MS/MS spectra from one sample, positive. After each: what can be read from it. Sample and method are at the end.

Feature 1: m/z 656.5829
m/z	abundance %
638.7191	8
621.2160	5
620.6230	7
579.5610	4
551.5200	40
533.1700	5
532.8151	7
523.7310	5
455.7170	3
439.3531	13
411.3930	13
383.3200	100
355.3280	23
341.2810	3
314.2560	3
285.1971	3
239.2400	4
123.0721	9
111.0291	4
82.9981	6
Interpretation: Ion formula probably C39H78NO6+. Retention time: 2021 s.

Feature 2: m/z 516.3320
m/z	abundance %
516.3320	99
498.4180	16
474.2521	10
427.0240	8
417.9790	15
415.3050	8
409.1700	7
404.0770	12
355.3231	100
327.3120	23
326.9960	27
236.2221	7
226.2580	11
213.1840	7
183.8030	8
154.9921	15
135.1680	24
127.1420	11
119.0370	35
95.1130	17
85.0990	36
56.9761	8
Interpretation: Ion formula probably C30H46NO6+. Retention time: 2018 s.

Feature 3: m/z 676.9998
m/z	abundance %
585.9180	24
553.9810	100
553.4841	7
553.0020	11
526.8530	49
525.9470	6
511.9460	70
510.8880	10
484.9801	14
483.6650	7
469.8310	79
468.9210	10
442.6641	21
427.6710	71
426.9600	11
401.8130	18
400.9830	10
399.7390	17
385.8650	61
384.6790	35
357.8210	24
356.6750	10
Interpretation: Reads as inorganic or metal-containing ion. Retention time: 2020 s.

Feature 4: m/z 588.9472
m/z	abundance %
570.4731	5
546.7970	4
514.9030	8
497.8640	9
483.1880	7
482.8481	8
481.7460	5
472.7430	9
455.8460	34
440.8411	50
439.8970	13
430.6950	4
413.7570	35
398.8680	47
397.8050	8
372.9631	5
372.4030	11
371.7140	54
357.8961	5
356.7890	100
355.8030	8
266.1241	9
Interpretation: Reads as inorganic or metal-containing ion. Retention time: 2021 s.

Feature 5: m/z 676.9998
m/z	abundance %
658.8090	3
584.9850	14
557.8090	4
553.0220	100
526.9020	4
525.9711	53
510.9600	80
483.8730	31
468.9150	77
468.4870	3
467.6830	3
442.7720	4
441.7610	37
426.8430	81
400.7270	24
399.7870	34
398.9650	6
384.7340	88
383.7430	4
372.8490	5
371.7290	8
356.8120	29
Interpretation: Reads as inorganic or metal-containing ion. Retention time: 2019 s.

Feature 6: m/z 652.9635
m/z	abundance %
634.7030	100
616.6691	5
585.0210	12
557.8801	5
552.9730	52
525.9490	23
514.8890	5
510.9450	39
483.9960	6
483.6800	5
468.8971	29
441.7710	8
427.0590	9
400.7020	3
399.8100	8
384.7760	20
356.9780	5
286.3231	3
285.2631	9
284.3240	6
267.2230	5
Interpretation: Reads as inorganic or metal-containing ion. Retention time: 2019 s.

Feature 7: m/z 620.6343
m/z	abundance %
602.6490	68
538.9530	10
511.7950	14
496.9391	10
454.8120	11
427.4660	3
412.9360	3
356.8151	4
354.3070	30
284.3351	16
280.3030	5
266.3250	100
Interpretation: Ion formula C41H82NO2+; adduct and structure open. A better scan would help confirm this. Some main peaks are unassigned, so the spectrum may be mixed. Retention time: 2018 s.

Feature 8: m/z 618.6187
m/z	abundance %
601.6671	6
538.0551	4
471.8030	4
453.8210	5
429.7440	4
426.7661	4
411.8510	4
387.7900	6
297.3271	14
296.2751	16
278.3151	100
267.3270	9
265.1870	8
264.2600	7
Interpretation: Ion formula probably C41H80NO2+. A better scan would help confirm this. Some main peaks are unassigned, so the spectrum may be mixed. Retention time: 2021 s.

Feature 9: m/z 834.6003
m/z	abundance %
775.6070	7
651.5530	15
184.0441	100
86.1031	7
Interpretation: Ion formula probably C48H85NO8P+. Retention time: 2019 s.

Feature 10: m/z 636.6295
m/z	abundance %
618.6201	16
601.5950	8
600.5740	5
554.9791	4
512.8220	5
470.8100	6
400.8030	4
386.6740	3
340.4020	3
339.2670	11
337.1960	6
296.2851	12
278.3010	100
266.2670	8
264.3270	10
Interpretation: Ion formula probably C41H82NO3+. Some main peaks are unassigned, so the spectrum may be mixed. Retention time: 2020 s.

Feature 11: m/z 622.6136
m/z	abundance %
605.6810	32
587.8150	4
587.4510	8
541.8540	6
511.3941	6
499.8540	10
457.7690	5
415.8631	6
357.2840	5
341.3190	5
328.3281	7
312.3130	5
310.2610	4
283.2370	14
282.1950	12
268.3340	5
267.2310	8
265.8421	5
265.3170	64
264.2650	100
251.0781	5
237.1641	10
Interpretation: Ion formula probably C40H80NO3+. Some main peaks are unassigned, so the spectrum may be mixed. Retention time: 2021 s.

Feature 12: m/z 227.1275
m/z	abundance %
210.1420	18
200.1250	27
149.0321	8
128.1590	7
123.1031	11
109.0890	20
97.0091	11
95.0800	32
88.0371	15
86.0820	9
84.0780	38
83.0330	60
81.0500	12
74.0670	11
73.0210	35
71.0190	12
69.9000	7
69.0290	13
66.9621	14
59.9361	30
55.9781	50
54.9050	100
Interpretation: Ion formula C12H19O4+; adduct and structure open. A better scan would help confirm this. Some main peaks are unassigned, so the spectrum may be mixed. Retention time: 2018 s.

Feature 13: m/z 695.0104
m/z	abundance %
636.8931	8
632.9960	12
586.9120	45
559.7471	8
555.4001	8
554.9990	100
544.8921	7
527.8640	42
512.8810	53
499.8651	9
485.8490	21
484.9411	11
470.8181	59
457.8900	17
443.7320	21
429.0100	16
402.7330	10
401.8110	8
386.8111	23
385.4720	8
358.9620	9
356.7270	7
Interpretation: Reads as inorganic or metal-containing ion. Retention time: 2019 s.

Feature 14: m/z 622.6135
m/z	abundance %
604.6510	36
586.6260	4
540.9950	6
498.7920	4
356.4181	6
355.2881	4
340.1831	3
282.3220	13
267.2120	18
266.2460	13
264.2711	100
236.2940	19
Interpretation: Ion formula probably C40H80NO3+. Retention time: 2020 s.

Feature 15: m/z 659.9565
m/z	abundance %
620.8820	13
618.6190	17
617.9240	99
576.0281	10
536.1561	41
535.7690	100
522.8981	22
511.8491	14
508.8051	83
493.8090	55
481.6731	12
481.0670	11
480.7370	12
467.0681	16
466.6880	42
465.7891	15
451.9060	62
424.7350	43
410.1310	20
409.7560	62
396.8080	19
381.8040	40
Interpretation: Reads as inorganic or metal-containing ion. Retention time: 2021 s.

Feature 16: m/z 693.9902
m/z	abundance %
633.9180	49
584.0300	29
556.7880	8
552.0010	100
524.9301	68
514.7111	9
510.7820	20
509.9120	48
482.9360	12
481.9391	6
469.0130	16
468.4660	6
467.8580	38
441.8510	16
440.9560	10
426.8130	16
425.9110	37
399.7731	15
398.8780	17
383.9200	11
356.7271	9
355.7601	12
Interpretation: Reads as inorganic or metal-containing ion. Retention time: 2021 s.

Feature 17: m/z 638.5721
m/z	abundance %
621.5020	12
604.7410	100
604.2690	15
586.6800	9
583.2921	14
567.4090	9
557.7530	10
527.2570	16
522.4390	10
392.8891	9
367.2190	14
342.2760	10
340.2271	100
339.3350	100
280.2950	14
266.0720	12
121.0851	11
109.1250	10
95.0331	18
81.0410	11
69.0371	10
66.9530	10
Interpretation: Ion formula probably C39H76NO5+. Some main peaks are unassigned, so the spectrum may be mixed. Retention time: 2021 s.

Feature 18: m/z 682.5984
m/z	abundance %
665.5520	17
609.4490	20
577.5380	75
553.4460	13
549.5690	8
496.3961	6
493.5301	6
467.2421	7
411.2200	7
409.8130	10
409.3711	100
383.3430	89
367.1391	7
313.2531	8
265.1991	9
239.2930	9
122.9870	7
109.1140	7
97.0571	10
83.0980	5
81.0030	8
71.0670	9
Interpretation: Ion formula probably C41H80NO6+. A better scan would help confirm this. Retention time: 2021 s.

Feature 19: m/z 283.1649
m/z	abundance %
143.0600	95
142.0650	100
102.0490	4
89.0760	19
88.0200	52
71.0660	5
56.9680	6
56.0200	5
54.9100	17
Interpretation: Ion formula probably C14H23N2O4+. A better scan would help confirm this. Retention time: 2020 s.
Structure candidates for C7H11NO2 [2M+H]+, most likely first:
  1-morpholin-4-ylprop-2-en-1-one, C=CC(=O)N1CCOCC1 (24%)
  other (76%)
Peak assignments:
  143.0600 C9H7N2+
  142.0650 C10H8N+

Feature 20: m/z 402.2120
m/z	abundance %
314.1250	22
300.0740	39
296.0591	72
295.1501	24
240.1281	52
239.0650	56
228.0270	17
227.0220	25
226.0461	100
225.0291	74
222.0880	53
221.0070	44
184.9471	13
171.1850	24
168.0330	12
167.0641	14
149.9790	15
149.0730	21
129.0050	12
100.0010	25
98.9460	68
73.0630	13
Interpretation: Reads as siloxane background ion. A better scan would help confirm this. Retention time: 2020 s.

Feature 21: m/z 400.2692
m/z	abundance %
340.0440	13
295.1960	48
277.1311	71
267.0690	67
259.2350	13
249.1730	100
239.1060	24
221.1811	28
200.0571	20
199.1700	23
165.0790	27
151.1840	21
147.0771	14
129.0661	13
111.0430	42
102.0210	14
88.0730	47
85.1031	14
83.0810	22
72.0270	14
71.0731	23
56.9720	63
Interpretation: Ion formula probably C21H38NO6+. Retention time: 2020 s.

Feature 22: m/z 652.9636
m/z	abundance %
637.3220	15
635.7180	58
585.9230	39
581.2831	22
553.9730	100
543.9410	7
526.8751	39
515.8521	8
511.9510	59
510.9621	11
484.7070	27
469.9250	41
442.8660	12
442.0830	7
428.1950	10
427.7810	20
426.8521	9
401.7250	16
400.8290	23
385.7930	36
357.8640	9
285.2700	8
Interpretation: Reads as inorganic or metal-containing ion. Retention time: 2020 s.

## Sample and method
Species: Homo sapiens
MS platform: Orbitrap Eclipse
Preparation in this study: NIST SRM 1950 plasma lipid extract, capillary nanoLC, nanoelectrospray, Orbitrap Eclipse; data-dependent MS/MS acquired in Orbitrap or linear ion trap.
Sample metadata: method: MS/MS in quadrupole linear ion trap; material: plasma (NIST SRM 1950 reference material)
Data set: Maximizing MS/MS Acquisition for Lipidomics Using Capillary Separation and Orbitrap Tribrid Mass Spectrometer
Tags: lipidomics, nanoLC, tribrid instrument
